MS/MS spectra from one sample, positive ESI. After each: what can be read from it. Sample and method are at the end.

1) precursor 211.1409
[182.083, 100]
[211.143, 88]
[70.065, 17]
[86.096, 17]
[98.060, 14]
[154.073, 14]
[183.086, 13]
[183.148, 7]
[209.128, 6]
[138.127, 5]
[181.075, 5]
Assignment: Low-mass fragments fit 86.096 C5H12N+, 70.065 C4H8N+. Often a marker: 86.096 (leucine or isoleucine immonium), 70.065 (proline immonium); isomers are possible. RT = 328 s

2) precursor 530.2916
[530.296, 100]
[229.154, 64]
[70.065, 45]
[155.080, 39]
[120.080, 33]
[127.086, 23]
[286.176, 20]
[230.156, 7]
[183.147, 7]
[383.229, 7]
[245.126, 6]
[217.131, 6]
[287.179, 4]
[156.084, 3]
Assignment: [M+H]+ of C27H39N5O6; a weak lead is CCC(C)C(NC(=O)C1CCCN1C(=O)CNC(=O)C1CCCN1C(=O)C(N)Cc1ccccc1)C(=O)O or something close to it. Class: Polypeptides. RT = 328 s.
Ranked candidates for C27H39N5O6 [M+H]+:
- CCC(C)C(NC(=O)C1CCCN1C(=O)CNC(=O)C1CCCN1C(=O)C(N)Cc1ccccc1)C(=O)O (0.40)
- CC(C)CC(NC(=O)C1CCCN1C(=O)CNC(=O)C1CCCN1C(=O)C(N)Cc1ccccc1)C(=O)O (in silico) (0.04)
- other (0.56)
Annotated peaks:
- m/z 70.065 C4H8N+
- m/z 120.080 C8H10N+
- m/z 127.086 C6H11N2O+
- m/z 155.080 C7H11N2O2+
- m/z 229.154 C11H21N2O3+
- m/z 286.176 C13H24N3O4+
- m/z 383.229 C18H31N4O5+
- m/z 530.296 C27H40N5O6+ precursor

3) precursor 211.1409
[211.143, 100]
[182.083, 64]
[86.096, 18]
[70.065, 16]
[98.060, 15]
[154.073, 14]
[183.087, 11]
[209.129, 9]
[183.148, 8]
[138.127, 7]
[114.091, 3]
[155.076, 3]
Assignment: Low-mass fragments fit 86.096 C5H12N+, 70.065 C4H8N+. Often a marker: 86.096 (leucine or isoleucine immonium), 70.065 (proline immonium); isomers are possible. RT = 329 s

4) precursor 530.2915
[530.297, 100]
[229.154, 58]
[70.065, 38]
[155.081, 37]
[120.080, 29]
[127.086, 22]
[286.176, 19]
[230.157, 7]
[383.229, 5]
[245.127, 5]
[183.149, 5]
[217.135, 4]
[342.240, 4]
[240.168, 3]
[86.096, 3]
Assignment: [M+H]+ of C27H39N5O6; a weak lead is CCC(C)C(NC(=O)C1CCCN1C(=O)CNC(=O)C1CCCN1C(=O)C(N)Cc1ccccc1)C(=O)O or something close to it. Class: Polypeptides. RT = 329 s.
Ranked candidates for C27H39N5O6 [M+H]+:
- CCC(C)C(NC(=O)C1CCCN1C(=O)CNC(=O)C1CCCN1C(=O)C(N)Cc1ccccc1)C(=O)O (0.40)
- CC(C)CC(NC(=O)C1CCCN1C(=O)CNC(=O)C1CCCN1C(=O)C(N)Cc1ccccc1)C(=O)O (in silico) (0.04)
- other (0.56)
Annotated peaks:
- m/z 70.065 C4H8N+
- m/z 86.096 C5H12N+
- m/z 120.080 C8H10N+
- m/z 127.086 C6H11N2O+
- m/z 155.081 C7H11N2O2+
- m/z 183.149 C10H19N2O+
- m/z 217.135 C13H17N2O+
- m/z 229.154 C11H21N2O3+
- m/z 245.127 C14H17N2O2+
- m/z 286.176 C13H24N3O4+
- m/z 383.229 C18H31N4O5+
- m/z 530.297 C27H40N5O6+ precursor

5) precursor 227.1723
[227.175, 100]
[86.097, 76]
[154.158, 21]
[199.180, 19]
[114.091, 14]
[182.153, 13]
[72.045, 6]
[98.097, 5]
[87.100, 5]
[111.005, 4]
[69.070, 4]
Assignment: The ion is C12H23N2O2+. RT = 337 s.
Ranked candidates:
- Leucylleucine, CC(C)CC(N)C(=O)NC(CC(C)C)C(=O)O as [M+H-H2O]+ (0.26)
- Cyclo(L-leucyl-leucyl), CC(C)CC1NC(=O)C(CC(C)C)NC1=O as [M+H]+ (0.06)
- Cyclo-(Leu-Ile), CCC(C)C1N=C(O)C(CC(C)C)N=C1O as [M+H]+ (0.06)
- other (0.62)
Annotated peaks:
- m/z 69.070 C5H9+
- m/z 72.045 C3H6NO+
- m/z 86.097 C5H12N+
- m/z 98.097 C6H12N+
- m/z 114.091 C6H12NO+
- m/z 154.158 C10H20N+ loss of C2H3NO2
- m/z 182.153 C11H20NO+ loss of CH3NO
- m/z 199.180 C11H23N2O+ loss of CO
- m/z 227.175 C12H23N2O2+ precursor

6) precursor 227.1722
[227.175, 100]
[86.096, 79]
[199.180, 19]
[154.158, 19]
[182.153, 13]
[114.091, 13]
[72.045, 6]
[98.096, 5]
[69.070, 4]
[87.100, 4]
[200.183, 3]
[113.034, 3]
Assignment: The ion is C12H23N2O2+. Class: Carboxylic acids and derivatives. RT = 339 s.
Ranked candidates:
- Leucylleucine, CC(C)CC(N)C(=O)NC(CC(C)C)C(=O)O as [M+H-H2O]+ (0.26)
- Cyclo(L-leucyl-leucyl), CC(C)CC1NC(=O)C(CC(C)C)NC1=O as [M+H]+ (0.06)
- Cyclo-(Leu-Ile), CCC(C)C1N=C(O)C(CC(C)C)N=C1O as [M+H]+ (0.06)
- other (0.62)
Annotated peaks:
- m/z 69.070 C5H9+
- m/z 72.045 C3H6NO+
- m/z 86.096 C5H12N+
- m/z 98.096 C6H12N+
- m/z 113.034 C4H5N2O2+
- m/z 114.091 C6H12NO+
- m/z 154.158 C10H20N+ loss of C2H3NO2
- m/z 182.153 C11H20NO+ loss of CH3NO
- m/z 199.180 C11H23N2O+ loss of CO
- m/z 227.175 C12H23N2O2+ precursor

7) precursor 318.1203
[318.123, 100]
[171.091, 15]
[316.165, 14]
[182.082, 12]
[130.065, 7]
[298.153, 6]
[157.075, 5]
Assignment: Tentative composition C19H16N3O2+. A better scan would help confirm this. RT = 340 s

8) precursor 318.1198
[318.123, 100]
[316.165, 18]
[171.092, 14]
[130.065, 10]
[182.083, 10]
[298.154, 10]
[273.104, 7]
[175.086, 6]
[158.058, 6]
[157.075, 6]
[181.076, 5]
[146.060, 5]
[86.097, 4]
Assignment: Low-mass fragments fit 130.065 C9H8N+, 86.097 C5H12N+. Often a marker: 130.065 (indole methylene), 86.097 (leucine or isoleucine immonium); isomers are possible. RT = 342 s

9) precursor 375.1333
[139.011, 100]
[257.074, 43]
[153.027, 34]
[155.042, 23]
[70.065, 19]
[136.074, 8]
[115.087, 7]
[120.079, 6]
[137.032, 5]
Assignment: Low-mass fragments fit 115.087 C5H11N2O+, 70.065 C4H8N+. Often a marker: 70.065 (proline immonium); isomers are possible. Tentative formulas, best first: C17H20ClN6O2+, score 0.10. RT = 346 s

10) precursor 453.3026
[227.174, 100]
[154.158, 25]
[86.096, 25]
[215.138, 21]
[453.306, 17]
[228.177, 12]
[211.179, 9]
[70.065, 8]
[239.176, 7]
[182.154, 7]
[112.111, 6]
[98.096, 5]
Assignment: Tentative composition C23H41N4O5+. RT = 350 s.
Annotated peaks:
- m/z 70.065 C4H8N+
- m/z 86.096 C5H12N+
- m/z 98.096 C6H12N+
- m/z 112.111 C7H14N+
- m/z 154.158 C10H20N+
- m/z 182.154 C11H20NO+
- m/z 211.179 C12H23N2O+
- m/z 215.138 C10H19N2O3+
- m/z 227.174 C12H23N2O2+
- m/z 239.176 C13H23N2O2+
- m/z 453.306 C23H41N4O5+ precursor

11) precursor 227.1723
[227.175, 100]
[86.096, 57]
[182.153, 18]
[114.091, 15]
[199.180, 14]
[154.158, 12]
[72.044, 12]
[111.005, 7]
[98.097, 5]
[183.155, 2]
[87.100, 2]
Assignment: The ion is C12H23N2O2+. RT = 351 s.
Ranked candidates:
- Leucylleucine, CC(C)CC(N)C(=O)NC(CC(C)C)C(=O)O as [M+H-H2O]+ (0.26)
- Cyclo(L-leucyl-leucyl), CC(C)CC1NC(=O)C(CC(C)C)NC1=O as [M+H]+ (0.06)
- Cyclo-(Leu-Ile), CCC(C)C1N=C(O)C(CC(C)C)N=C1O as [M+H]+ (0.06)
- other (0.62)
Annotated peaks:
- m/z 72.044 C3H6NO+
- m/z 86.096 C5H12N+
- m/z 98.097 C6H12N+
- m/z 114.091 C6H12NO+
- m/z 154.158 C10H20N+ loss of C2H3NO2
- m/z 182.153 C11H20NO+ loss of CH3NO
- m/z 199.180 C11H23N2O+ loss of CO
- m/z 227.175 C12H23N2O2+ precursor

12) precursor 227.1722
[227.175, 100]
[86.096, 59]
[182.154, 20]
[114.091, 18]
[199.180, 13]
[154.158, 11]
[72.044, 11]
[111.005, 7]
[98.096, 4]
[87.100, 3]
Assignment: The ion is C12H23N2O2+. RT = 353 s.
Ranked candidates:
- Leucylleucine, CC(C)CC(N)C(=O)NC(CC(C)C)C(=O)O as [M+H-H2O]+ (0.26)
- Cyclo(L-leucyl-leucyl), CC(C)CC1NC(=O)C(CC(C)C)NC1=O as [M+H]+ (0.06)
- Cyclo-(Leu-Ile), CCC(C)C1N=C(O)C(CC(C)C)N=C1O as [M+H]+ (0.06)
- other (0.62)
Annotated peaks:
- m/z 72.044 C3H6NO+
- m/z 86.096 C5H12N+
- m/z 98.096 C6H12N+
- m/z 114.091 C6H12NO+
- m/z 154.158 C10H20N+ loss of C2H3NO2
- m/z 182.154 C11H20NO+ loss of CH3NO
- m/z 199.180 C11H23N2O+ loss of CO
- m/z 227.175 C12H23N2O2+ precursor

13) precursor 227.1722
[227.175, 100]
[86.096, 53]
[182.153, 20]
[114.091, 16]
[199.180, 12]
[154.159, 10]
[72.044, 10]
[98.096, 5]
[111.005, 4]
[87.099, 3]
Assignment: The ion is C12H23N2O2+. RT = 354 s.
Ranked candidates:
- Leucylleucine, CC(C)CC(N)C(=O)NC(CC(C)C)C(=O)O as [M+H-H2O]+ (0.26)
- Cyclo(L-leucyl-leucyl), CC(C)CC1NC(=O)C(CC(C)C)NC1=O as [M+H]+ (0.06)
- Cyclo-(Leu-Ile), CCC(C)C1N=C(O)C(CC(C)C)N=C1O as [M+H]+ (0.06)
- other (0.62)
Annotated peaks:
- m/z 72.044 C3H6NO+
- m/z 86.096 C5H12N+
- m/z 98.096 C6H12N+
- m/z 114.091 C6H12NO+
- m/z 154.159 C10H20N+ loss of C2H3NO2
- m/z 182.153 C11H20NO+ loss of CH3NO
- m/z 199.180 C11H23N2O+ loss of CO
- m/z 227.175 C12H23N2O2+ precursor

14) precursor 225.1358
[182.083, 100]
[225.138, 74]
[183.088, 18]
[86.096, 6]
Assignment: [M+H]+ of C15H16N2; a weak lead is 1-butyl-9H-pyrido[3,4-b]indole, CCCCc1nccc2c1[nH]c1ccccc12 or something close to it. RT = 362 s.
Ranked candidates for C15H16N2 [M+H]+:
- 1-(2-methylpropyl)-9H-pyrido[3,4-b]indole, CC(C)Cc1nccc2c1[nH]c1ccccc12 (0.30)
- 1-butyl-9H-pyrido[3,4-b]indole, CCCCc1nccc2c1[nH]c1ccccc12 (0.16)
- Marinoquinoline B, CC(C)Cc1nc2ccccc2c2cc[nH]c12 (0.04)
- other (0.50)
Annotated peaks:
- m/z 86.096 C5H12N+
- m/z 225.138 C15H17N2+ precursor

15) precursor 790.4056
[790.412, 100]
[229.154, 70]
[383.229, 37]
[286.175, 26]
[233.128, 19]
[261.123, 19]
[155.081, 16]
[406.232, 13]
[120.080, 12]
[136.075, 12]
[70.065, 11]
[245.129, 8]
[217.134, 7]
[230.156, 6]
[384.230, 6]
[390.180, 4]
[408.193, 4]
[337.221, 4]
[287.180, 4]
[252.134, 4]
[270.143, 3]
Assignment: Likely CCC(C)C(NC(=O)C1CCCN1C(=O)CNC(=O)C1CCCN1C(=O)C(Cc1ccccc1)NC(=O)C1CCCN1C(=O)C(N)Cc1ccc(O)cc1)C(=O)O or a close isomer (C41H55N7O9, [M+H]+). RT = 373 s.
Ranked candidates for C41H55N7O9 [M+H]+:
- CCC(C)C(NC(=O)C1CCCN1C(=O)CNC(=O)C1CCCN1C(=O)C(Cc1ccccc1)NC(=O)C1CCCN1C(=O)C(N)Cc1ccc(O)cc1)C(=O)O (0.73)
- other (0.27)
Annotated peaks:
- m/z 70.065 C4H8N+
- m/z 120.080 C8H10N+
- m/z 136.075 C8H10NO+
- m/z 155.081 C7H11N2O2+
- m/z 217.134 C13H17N2O+
- m/z 229.154 C11H21N2O3+
- m/z 233.128 C13H17N2O2+
- m/z 245.129 C14H17N2O2+
- m/z 252.134 C12H18N3O3+
- m/z 261.123 C14H17N2O3+
- m/z 790.412 C41H56N7O9+ precursor

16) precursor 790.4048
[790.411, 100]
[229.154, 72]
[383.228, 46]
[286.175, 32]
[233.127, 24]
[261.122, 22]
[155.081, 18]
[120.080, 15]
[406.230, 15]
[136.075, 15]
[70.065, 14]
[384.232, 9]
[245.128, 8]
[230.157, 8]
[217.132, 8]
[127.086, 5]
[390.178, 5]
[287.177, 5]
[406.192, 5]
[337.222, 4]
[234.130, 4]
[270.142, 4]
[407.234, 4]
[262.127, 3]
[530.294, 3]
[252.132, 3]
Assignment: Likely CCC(C)C(NC(=O)C1CCCN1C(=O)CNC(=O)C1CCCN1C(=O)C(Cc1ccccc1)NC(=O)C1CCCN1C(=O)C(N)Cc1ccc(O)cc1)C(=O)O or a close isomer (C41H55N7O9, [M+H]+). RT = 374 s.
Ranked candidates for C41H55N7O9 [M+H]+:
- CCC(C)C(NC(=O)C1CCCN1C(=O)CNC(=O)C1CCCN1C(=O)C(Cc1ccccc1)NC(=O)C1CCCN1C(=O)C(N)Cc1ccc(O)cc1)C(=O)O (0.73)
- other (0.27)
Annotated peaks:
- m/z 70.065 C4H8N+
- m/z 120.080 C8H10N+
- m/z 127.086 C6H11N2O+
- m/z 136.075 C8H10NO+
- m/z 155.081 C7H11N2O2+
- m/z 229.154 C11H21N2O3+
- m/z 233.127 C13H17N2O2+
- m/z 245.128 C14H17N2O2+
- m/z 261.122 C14H17N2O3+
- m/z 790.411 C41H56N7O9+ precursor

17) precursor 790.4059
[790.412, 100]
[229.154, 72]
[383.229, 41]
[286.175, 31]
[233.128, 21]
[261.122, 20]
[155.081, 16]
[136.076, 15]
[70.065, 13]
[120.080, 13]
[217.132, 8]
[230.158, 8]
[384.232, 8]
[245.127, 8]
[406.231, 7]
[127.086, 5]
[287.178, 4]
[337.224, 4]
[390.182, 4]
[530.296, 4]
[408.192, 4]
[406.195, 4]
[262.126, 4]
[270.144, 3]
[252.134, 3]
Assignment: Likely CCC(C)C(NC(=O)C1CCCN1C(=O)CNC(=O)C1CCCN1C(=O)C(Cc1ccccc1)NC(=O)C1CCCN1C(=O)C(N)Cc1ccc(O)cc1)C(=O)O or a close isomer (C41H55N7O9, [M+H]+). RT = 375 s.
Ranked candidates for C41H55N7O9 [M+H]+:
- CCC(C)C(NC(=O)C1CCCN1C(=O)CNC(=O)C1CCCN1C(=O)C(Cc1ccccc1)NC(=O)C1CCCN1C(=O)C(N)Cc1ccc(O)cc1)C(=O)O (0.73)
- other (0.27)
Annotated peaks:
- m/z 70.065 C4H8N+
- m/z 120.080 C8H10N+
- m/z 127.086 C6H11N2O+
- m/z 136.076 C8H10NO+
- m/z 155.081 C7H11N2O2+
- m/z 217.132 C13H17N2O+
- m/z 229.154 C11H21N2O3+
- m/z 233.128 C13H17N2O2+
- m/z 245.127 C14H17N2O2+
- m/z 252.134 C12H18N3O3+
- m/z 261.122 C14H17N2O3+
- m/z 790.412 C41H56N7O9+ precursor

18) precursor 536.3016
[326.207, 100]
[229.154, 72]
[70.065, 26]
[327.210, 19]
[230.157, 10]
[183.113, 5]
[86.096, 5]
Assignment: Tentative composition C26H42N5O7+. RT = 378 s.
Annotated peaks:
- m/z 70.065 C4H8N+
- m/z 86.096 C5H12N+
- m/z 183.113 C9H15N2O2+
- m/z 229.154 C11H21N2O3+
- m/z 326.207 C16H28N3O4+

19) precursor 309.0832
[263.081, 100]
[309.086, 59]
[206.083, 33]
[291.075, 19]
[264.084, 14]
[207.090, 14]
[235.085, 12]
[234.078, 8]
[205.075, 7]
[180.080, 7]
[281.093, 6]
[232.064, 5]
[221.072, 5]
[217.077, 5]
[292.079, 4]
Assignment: Likely Flazin, O=C(O)c1cc2c([nH]c3ccccc32)c(-c2ccc(CO)o2)n1 (C17H12N2O4, [M+H]+). Class: Harmala alkaloids. RT = 382 s.
Ranked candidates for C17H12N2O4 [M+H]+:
- Flazin, O=C(O)c1cc2c([nH]c3ccccc32)c(-c2ccc(CO)o2)n1 (0.81)
- other (0.19)
Annotated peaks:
- m/z 180.080 C13H10N+
- m/z 205.075 C14H9N2+
- m/z 207.090 C14H11N2+
- m/z 217.077 C15H9N2+ loss of C2H4O4
- m/z 221.072 C14H9N2O+ loss of C3H4O3
- m/z 235.085 C15H11N2O+ loss of C2H2O3
- m/z 263.081 C16H11N2O2+ loss of CH2O2
- m/z 281.093 C16H13N2O3+ loss of CO
- m/z 291.075 C17H11N2O3+ loss of H2O
- m/z 309.086 C17H13N2O4+ precursor

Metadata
Species: Burkholderia
Acquired on: impact
Extract: ethyl acetate
Time: 48 h
Medium: LB
Dataset: Burkholderia trimethoprim LB
Keywords: Burkholderia, Trimethoprim
